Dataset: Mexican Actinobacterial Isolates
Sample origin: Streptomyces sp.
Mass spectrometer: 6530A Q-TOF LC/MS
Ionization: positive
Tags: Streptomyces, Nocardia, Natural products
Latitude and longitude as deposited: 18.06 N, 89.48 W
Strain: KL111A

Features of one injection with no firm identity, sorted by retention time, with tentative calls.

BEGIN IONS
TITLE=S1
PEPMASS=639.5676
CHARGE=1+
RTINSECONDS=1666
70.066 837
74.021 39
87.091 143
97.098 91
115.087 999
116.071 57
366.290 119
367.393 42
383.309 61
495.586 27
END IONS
Tentatively 5-amino-2-(7-henicosanoyloxydodecanoylamino)pentanoic acid, CCCCCCCCCCCCCCCCCCCCC(=O)OC(CCCCC)CCCCCC(=O)NC(CCCN)C(=O)O or a related isomer (C38H74N2O5, [M+H]+). Likely class: Carboxylic acids and derivatives.
Fragment ions: 367.393 C25H51O+ | 116.071 C5H10NO2+ | 115.087 C5H11N2O+ | 87.091 C4H11N2+ | 70.066 C4H8N+

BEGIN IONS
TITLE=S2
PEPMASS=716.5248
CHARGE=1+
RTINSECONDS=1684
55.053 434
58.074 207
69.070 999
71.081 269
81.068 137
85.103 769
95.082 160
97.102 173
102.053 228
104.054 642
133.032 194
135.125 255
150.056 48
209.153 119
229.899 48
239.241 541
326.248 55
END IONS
Tentative composition C39H75NO8P+. A better scan would help confirm this. Much of the strong signal is not assigned to this ion.

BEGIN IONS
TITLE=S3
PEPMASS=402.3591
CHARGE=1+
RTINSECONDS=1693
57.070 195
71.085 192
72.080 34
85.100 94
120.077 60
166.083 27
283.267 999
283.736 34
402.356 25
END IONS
Ion formula C23H48NO4+; adduct and structure open. Much of the strong signal is not assigned to this ion.

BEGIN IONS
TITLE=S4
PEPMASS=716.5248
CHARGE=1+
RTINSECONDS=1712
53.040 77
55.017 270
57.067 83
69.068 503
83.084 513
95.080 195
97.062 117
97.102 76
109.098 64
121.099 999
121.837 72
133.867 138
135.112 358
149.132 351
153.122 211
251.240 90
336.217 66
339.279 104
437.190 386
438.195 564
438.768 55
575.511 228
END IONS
Ion formula C39H75NO8P+; adduct and structure open. Much of the strong signal is not assigned to this ion.

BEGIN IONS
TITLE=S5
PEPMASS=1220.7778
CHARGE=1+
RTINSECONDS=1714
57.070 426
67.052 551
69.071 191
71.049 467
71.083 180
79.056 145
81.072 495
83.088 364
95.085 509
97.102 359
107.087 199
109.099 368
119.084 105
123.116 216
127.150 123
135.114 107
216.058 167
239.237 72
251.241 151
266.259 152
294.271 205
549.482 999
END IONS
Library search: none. No confident formula. Fragments with one fitting formula: 127.150 C9H19+, 97.102 C7H13+, 69.071 C5H9+, 57.070 C4H9+.

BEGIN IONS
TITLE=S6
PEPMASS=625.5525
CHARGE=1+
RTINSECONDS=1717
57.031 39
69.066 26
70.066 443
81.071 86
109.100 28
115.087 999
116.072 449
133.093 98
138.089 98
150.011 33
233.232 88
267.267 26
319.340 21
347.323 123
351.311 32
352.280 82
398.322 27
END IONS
Likely formula C37H72N2O5 ([M+H]+, ion C37H73N2O5+). Likely class: Carboxylic acids and derivatives.
Candidates for C37H72N2O5 [M+H]+, with the chance of each: CCCCCCCCCCCCCCCC(=O)OC(CCCCCCCCCCCCC)CC(=O)NC(CCCN)C(=O)O 20% | CCCCCCCCCCCCCCCC(=O)OC(CCCCCCCC)CCCCCCC(=O)NC(CCCN)C(=O)O 5% | other 75%
Fragment ions: 352.280 C21H38NO3+ | 347.323 C19H43N2O3+ | 138.089 C8H12NO+ | 116.072 C5H10NO2+ | 115.087 C5H11N2O+ | 81.071 C6H9+ | 70.066 C4H8N+

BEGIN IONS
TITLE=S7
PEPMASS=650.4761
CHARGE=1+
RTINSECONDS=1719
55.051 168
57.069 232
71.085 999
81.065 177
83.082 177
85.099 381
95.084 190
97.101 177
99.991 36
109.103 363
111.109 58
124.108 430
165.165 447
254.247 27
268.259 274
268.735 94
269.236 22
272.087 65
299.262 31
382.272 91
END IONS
Tentative composition C34H69NO8P+. Likely class: Glycerophospholipids.
Fragment ions: 382.272 C18H41NO5P+ | 272.087 C8H19NO7P+ | 165.165 C12H21+ | 97.101 C7H13+ | 95.084 C7H11+ | 71.085 C5H11+ | 57.069 C4H9+

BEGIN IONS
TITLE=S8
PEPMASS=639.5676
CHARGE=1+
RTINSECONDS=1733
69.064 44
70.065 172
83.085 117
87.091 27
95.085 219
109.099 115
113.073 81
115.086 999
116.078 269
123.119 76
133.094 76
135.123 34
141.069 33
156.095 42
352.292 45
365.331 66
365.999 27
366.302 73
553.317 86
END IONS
Tentative composition C38H75N2O5+. Likely class: Carboxylic acids and derivatives.
Candidates for C38H74N2O5 [M+H]+, with the chance of each: 5-amino-2-(9-decanoyloxytricosanoylamino)pentanoic acid, CCCCCCCCCCCCCCC(CCCCCCCC(=O)NC(CCCN)C(=O)O)OC(=O)CCCCCCCCC 13% | 5-amino-2-(9-undecanoyloxydocosanoylamino)pentanoic acid, CCCCCCCCCCCCCC(CCCCCCCC(=O)NC(CCCN)C(=O)O)OC(=O)CCCCCCCCCC 8% | 5-amino-2-(9-dodecanoyloxyhenicosanoylamino)pentanoic acid, CCCCCCCCCCCCC(CCCCCCCC(=O)NC(CCCN)C(=O)O)OC(=O)CCCCCCCCCCC 7% | 5-amino-2-(7-icosanoyloxytridecanoylamino)pentanoic acid, CCCCCCCCCCCCCCCCCCCC(=O)OC(CCCCCC)CCCCCC(=O)NC(CCCN)C(=O)O 6% | CCCCCCCCCCCCCCCCCCC(=O)OC(CCCCCC)CCCCCCC(=O)NC(CCCN)C(=O)O 4% | other 62%
Fragment ions: 366.302 C22H40NO3+ | 115.086 C5H11N2O+ | 109.099 C8H13+ | 95.085 C7H11+ | 83.085 C6H11+ | 70.065 C4H8N+

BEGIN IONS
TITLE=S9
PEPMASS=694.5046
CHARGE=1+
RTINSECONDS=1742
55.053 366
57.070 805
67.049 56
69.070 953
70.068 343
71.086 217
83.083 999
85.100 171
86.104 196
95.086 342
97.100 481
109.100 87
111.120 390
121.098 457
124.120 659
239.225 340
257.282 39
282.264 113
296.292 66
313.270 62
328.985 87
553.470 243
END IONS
Tentative composition C36H73NO9P+.
Fragment ions: 553.470 C34H66O3P+ | 313.270 C19H37O3+ | 296.292 C19H38NO+ | 109.100 C8H13+ | 97.100 C7H13+ | 95.086 C7H11+ | 85.100 C6H13+ | 71.086 C5H11+ | 69.070 C5H9+ | 57.070 C4H9+ | 55.053 C4H7+

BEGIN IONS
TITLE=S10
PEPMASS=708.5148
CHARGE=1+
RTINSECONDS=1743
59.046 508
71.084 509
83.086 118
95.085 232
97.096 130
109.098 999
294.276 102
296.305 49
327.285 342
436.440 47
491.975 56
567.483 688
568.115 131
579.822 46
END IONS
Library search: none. No confident formula. Fragments with one fitting formula: 83.086 C6H11+, 71.084 C5H11+.

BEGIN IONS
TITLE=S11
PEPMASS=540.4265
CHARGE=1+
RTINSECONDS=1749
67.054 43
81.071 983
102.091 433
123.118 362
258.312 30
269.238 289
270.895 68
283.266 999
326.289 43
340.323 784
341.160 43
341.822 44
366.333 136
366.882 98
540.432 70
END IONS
Likely formula C31H57NO6 ([M+H]+, ion C31H58NO6+).
Candidates for C31H57NO6 [M+H]+, with the chance of each: CCCCCCCCCCCCCCCC(=O)OCCN1C(C)(C)CC(OC(=O)CCC(=O)O)CC1(C)C (in silico) 18% | other 82%
Fragment ions: 366.333 C23H44NO2+ | 340.323 C21H42NO2+ | 123.118 C9H15+ | 102.091 C5H12NO+ | 81.071 C6H9+ | 67.054 C5H7+

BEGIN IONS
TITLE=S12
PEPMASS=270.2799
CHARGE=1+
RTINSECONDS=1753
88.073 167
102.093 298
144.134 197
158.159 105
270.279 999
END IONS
Likely formula C17H35NO ([M+H]+, ion C17H36NO+).

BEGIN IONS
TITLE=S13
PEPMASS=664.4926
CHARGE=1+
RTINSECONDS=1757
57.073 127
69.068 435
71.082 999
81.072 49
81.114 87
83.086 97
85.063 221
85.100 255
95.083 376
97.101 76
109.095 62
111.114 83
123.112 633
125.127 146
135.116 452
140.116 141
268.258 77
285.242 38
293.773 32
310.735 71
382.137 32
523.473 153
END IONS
Ion formula C35H71NO8P+; adduct and structure open. Much of the strong signal is not assigned to this ion.

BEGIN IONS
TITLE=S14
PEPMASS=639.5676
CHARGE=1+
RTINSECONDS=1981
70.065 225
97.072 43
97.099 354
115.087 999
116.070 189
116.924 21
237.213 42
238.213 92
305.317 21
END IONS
Likely formula C38H74N2O5 ([M+H]+, ion C38H75N2O5+). Likely class: Carboxylic acids and derivatives.
Candidates for C38H74N2O5 [M+H]+, with the chance of each: CCCCCCCCCCCCCCCCC(=O)OC(CCCCCCCCCCCCC)CC(=O)NC(CCCN)C(=O)O (in silico) 8% | CCCCCCCCCCCCCCCCC(=O)OC(CCCCCCCC)CCCCCCC(=O)NC(CCCN)C(=O)O 3% | CC(C)CCCCCCCCCCCCCC(=O)OC(CCCCCCCCCCC(C)C)CC(=O)NC(CCCN)C(=O)O (in silico) 3% | other 86%
Fragment ions: 116.070 C5H10NO2+ | 115.087 C5H11N2O+ | 70.065 C4H8N+

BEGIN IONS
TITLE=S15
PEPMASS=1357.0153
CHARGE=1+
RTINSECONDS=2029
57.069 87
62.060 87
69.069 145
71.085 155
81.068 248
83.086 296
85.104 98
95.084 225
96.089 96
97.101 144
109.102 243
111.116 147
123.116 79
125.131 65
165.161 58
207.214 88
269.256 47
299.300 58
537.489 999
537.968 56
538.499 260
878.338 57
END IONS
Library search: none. No confident formula. Fragments with one fitting formula: 125.131 C9H17+, 111.116 C8H15+, 109.102 C8H13+, 97.101 C7H13+, 83.086 C6H11+, 71.085 C5H11+, 69.069 C5H9+, 62.060 C2H8NO+, 57.069 C4H9+.

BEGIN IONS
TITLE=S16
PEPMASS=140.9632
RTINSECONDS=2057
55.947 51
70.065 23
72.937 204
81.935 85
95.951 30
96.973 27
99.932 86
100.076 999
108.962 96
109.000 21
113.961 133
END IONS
Likely inorganic or metal-containing ion.

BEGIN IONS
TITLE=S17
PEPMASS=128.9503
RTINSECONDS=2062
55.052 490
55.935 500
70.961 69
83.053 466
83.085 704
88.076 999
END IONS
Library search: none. No confident formula.

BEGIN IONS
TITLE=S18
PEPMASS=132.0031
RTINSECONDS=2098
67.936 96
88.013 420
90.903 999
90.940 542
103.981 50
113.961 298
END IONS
Likely inorganic or metal-containing ion.

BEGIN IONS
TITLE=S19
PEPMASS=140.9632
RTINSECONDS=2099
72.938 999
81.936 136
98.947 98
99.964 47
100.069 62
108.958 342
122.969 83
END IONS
Likely inorganic or metal-containing ion.

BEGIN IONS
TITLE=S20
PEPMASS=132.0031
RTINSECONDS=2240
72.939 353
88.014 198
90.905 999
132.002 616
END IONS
Likely inorganic or metal-containing ion.

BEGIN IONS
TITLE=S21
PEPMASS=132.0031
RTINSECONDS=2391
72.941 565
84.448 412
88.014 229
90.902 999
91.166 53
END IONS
Likely inorganic or metal-containing ion.
